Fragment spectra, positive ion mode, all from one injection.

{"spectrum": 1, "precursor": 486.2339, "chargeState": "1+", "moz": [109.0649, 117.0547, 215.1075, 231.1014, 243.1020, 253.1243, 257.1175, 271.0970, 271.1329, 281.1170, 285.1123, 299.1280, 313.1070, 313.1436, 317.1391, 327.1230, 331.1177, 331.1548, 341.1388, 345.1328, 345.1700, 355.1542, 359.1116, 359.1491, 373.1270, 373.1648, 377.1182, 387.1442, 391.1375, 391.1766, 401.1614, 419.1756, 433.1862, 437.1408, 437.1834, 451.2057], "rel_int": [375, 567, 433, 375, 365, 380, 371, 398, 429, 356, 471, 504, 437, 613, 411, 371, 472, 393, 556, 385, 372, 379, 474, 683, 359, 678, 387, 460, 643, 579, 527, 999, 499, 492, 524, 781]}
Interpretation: Ion C23H36NO10+, likely [M+NH4]+ of C23H32O10; structure open. Elutes at 6.8 min.

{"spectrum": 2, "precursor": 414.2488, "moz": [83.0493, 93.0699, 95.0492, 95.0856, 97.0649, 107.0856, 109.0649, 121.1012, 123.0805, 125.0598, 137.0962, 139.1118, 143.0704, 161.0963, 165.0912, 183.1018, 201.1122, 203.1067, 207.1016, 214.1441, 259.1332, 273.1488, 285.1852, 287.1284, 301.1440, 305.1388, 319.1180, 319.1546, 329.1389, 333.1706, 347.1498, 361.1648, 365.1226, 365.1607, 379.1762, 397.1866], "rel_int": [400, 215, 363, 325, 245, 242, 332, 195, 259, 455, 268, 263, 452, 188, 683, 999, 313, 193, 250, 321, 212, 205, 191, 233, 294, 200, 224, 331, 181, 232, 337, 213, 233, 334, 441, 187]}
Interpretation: Ion C21H36NO7+, likely [M+H]+ of C21H35NO7; structure open. Elutes at 6.8 min.

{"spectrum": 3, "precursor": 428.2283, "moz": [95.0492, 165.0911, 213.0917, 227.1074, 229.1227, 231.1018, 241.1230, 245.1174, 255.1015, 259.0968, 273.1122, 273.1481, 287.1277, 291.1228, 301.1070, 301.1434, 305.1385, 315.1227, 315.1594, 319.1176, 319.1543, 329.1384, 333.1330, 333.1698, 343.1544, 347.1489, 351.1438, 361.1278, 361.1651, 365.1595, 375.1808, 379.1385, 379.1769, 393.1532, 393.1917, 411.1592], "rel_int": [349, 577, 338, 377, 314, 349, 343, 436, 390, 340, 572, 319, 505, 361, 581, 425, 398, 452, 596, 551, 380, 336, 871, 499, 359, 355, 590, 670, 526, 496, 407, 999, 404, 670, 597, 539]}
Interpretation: Losses from the precursor: H2O + NH3 to 393.1917. Ion C21H34NO8+, likely [M+NH4]+ of C21H30O8; structure open. Elutes at 6.9 min.

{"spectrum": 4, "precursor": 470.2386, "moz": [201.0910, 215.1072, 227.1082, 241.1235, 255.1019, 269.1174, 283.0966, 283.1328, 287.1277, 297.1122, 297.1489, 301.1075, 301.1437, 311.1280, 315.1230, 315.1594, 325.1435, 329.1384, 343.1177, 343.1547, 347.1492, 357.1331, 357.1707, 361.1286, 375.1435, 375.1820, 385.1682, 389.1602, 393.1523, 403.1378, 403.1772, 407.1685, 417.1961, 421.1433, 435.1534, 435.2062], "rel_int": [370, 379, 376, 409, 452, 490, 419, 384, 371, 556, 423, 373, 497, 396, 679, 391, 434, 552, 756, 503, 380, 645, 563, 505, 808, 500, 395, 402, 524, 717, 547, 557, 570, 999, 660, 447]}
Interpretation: Ion C23H36NO9+, likely [M+NH4]+ of C23H32O9; structure open. Much of the strong signal is not assigned to this ion. Elutes at 6.9 min.

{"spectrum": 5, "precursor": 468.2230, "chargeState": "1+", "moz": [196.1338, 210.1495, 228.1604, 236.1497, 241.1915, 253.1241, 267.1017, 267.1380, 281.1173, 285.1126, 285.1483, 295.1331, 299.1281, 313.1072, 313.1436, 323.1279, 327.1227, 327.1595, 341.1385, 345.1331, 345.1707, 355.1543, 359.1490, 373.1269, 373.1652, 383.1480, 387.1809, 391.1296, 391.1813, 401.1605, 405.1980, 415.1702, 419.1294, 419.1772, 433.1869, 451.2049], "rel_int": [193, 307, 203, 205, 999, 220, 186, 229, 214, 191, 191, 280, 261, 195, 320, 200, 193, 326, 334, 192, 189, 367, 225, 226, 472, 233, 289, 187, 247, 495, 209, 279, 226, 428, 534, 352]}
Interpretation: Losses from the precursor: H2O + NH3 to 433.1869. Ion formula C23H34NO9+; adduct and structure open. Elutes at 6.9 min.

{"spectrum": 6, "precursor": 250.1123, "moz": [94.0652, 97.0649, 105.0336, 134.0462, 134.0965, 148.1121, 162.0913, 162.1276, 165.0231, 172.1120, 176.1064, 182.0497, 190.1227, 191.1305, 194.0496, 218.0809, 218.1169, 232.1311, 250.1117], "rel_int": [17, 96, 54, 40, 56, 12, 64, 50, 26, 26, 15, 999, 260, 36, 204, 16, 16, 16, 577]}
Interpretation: Losses from the precursor: C4H8 to 194.0496, C5H8 to 182.0497. [M+H]+ of C11H15N5S, probably N-(3-methylbut-2-enyl)-2-methylsulfanyl-7H-purin-6-amine, CSc1nc(NCC=C(C)C)c2[nH]cnc2n1. Likely class: Imidazopyrimidines. Elutes at 7.0 min.
Candidates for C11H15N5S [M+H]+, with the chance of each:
  N-(3-methylbut-2-enyl)-2-methylsulfanyl-7H-purin-6-amine, CSc1nc(NCC=C(C)C)c2[nH]cnc2n1 0.75
  something else 0.25

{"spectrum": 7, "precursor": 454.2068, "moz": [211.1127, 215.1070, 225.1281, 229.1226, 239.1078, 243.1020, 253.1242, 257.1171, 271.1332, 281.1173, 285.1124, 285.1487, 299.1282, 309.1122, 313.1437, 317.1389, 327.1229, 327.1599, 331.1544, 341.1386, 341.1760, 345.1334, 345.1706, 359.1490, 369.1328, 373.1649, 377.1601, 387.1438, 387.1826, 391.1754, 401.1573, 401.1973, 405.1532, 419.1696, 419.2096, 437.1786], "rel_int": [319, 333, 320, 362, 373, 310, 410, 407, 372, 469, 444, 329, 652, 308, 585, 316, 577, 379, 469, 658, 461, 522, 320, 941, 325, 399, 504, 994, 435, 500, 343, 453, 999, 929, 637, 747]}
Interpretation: Losses from the precursor: H2O + NH3 to 419.1696. Ion C22H32NO9+, likely [M+NH4]+ of C22H28O9; structure open. Elutes at 7.1 min.

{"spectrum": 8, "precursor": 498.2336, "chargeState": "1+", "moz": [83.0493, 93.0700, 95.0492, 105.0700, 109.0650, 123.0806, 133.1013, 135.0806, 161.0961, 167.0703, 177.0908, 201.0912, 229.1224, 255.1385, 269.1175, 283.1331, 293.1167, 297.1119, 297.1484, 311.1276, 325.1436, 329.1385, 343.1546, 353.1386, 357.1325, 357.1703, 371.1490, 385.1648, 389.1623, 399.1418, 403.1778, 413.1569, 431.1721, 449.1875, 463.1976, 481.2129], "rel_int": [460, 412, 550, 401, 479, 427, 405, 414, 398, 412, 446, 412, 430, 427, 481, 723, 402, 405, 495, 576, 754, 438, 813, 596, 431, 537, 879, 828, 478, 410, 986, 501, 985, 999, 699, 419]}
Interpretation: Losses from the precursor: H2O + NH3 to 463.1976. Ion formula C24H36NO10+; adduct and structure open. Elutes at 7.2 min.

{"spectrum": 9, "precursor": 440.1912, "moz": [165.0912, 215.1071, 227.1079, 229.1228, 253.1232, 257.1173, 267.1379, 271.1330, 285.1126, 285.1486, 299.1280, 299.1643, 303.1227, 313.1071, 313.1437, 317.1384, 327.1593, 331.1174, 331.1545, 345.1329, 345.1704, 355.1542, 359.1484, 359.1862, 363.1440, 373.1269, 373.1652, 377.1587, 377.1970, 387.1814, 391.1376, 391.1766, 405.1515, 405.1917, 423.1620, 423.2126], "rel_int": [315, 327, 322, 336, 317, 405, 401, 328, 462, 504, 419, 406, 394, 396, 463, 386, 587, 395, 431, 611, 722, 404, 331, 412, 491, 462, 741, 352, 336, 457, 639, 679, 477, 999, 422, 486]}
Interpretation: Ion C21H30NO9+, likely [M+NH4]+ of C21H26O9; structure open. Elutes at 7.2 min.

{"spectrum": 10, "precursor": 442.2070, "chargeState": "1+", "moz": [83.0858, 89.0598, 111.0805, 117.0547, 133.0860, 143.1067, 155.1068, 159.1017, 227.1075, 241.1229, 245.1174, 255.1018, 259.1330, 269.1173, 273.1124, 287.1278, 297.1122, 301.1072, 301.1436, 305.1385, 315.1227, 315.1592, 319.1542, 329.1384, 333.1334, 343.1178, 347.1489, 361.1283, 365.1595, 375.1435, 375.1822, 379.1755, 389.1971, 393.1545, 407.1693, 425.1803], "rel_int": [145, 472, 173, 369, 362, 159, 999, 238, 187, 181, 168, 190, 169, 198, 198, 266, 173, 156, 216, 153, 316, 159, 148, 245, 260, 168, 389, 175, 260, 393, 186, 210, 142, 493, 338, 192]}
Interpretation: Losses from the precursor: NH3 to 425.1803, H2O + NH3 to 407.1693. Ion C21H32NO9+, likely [M+NH4]+ of C21H28O9; structure open. This scan alone may not settle the call. Elutes at 7.3 min.

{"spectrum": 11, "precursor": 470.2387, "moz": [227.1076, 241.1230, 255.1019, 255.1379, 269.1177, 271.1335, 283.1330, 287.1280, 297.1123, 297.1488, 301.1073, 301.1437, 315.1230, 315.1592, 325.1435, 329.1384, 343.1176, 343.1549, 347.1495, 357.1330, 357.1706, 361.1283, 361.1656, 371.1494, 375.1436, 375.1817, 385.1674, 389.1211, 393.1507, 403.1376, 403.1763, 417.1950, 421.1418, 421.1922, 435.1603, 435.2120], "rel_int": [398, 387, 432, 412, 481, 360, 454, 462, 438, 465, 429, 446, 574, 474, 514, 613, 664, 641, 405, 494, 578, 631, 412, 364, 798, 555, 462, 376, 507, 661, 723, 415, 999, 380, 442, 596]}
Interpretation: Ion C23H36NO9+, likely [M+NH4]+ of C23H32O9; structure open. Much of the strong signal is not assigned to this ion. Elutes at 7.3 min.

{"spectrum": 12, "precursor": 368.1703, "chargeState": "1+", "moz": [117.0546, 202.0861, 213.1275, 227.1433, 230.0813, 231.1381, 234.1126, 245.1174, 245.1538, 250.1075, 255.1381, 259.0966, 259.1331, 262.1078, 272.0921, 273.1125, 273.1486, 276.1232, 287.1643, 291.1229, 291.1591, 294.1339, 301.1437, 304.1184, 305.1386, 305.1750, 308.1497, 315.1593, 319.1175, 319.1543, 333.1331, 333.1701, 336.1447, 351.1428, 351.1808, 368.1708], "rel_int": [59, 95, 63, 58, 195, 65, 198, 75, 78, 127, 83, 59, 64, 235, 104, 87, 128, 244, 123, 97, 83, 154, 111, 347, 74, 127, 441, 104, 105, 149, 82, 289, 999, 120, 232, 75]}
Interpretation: Losses from the precursor: NH3 to 351.1428, CH4O to 336.1447, C2H4O2 to 308.1497. Ion C18H26NO7+, likely [M+H]+ of C18H25NO7; structure open. Elutes at 7.4 min.

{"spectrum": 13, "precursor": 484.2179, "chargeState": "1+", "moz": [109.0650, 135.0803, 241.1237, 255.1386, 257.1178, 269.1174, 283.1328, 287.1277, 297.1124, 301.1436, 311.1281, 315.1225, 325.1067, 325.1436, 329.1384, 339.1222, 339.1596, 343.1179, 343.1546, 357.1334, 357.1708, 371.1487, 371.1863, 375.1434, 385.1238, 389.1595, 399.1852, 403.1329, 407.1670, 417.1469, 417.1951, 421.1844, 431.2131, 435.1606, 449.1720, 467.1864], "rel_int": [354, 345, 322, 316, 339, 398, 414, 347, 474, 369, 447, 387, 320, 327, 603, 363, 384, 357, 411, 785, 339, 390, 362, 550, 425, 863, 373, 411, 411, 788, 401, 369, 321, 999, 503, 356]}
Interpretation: Ion C23H34NO10+, likely [M+NH4]+ of C23H30O10; structure open. Elutes at 7.6 min.

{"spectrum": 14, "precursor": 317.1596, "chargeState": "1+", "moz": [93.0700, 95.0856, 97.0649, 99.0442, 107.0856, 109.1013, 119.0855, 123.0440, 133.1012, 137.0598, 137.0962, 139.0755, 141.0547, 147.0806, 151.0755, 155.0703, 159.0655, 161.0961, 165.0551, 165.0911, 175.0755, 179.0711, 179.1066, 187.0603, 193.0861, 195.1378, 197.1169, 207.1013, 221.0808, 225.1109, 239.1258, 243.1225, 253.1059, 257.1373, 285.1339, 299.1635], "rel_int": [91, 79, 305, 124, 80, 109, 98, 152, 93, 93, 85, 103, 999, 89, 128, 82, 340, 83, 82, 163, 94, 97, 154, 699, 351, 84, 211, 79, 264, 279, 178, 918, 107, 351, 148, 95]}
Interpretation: Losses from the precursor: CH4O to 285.1339, C2H4O2 to 257.1373. Ion C15H25O7+, likely [M+H]+ of C15H24O7; structure open. Elutes at 7.6 min.

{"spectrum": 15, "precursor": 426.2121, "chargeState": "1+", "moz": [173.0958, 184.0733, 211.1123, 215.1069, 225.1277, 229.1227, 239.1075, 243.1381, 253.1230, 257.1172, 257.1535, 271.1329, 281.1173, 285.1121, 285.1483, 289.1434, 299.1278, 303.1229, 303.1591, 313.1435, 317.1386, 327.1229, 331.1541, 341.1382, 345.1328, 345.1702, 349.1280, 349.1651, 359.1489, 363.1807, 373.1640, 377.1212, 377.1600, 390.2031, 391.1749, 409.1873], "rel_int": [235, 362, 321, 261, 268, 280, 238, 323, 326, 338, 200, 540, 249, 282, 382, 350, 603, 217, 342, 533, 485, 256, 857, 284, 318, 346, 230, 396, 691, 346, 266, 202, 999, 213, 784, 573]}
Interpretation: Losses from the precursor: H2O + NH3 to 391.1749. Small ions: 173.0958 C12H13O+. Formula candidates: C21H32NO8+ 0.80. Top candidate: [M+NH4]+ of C21H28O8. Elutes at 7.7 min.

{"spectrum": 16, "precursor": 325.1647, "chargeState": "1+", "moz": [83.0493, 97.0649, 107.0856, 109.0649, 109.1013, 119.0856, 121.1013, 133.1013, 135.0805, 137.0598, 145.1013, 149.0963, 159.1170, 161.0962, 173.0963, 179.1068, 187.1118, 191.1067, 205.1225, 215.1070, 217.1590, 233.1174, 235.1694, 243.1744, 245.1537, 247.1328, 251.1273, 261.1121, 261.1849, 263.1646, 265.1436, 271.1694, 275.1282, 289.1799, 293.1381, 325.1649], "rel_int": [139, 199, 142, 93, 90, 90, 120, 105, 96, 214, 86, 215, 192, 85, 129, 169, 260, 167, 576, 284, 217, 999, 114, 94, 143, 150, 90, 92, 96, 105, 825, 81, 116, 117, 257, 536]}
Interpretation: Losses from the precursor: CH4O to 293.1381, C2H4O2 to 265.1436, C6H10O4 to 179.1068. Ion C17H25O6+, likely [M+H]+ of C17H24O6; structure open. Elutes at 7.8 min.

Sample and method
Source given for the study: Ocean Environmental Samples
MS platform: Q Exactive
This injection: method: Q Exactive
Project: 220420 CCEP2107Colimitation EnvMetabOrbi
Tags: Ocean
Accession: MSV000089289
